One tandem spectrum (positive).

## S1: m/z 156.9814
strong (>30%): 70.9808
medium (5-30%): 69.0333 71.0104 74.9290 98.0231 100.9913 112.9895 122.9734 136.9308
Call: Precursor loses C3H2O3 to 70.9808. No formula scored well. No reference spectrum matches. tR 0.6 min.

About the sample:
Organism: Thapsia garganica
Preparation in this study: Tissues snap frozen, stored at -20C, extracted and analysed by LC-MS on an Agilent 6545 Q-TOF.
Study: Thapsia Chemical Defense
Keywords: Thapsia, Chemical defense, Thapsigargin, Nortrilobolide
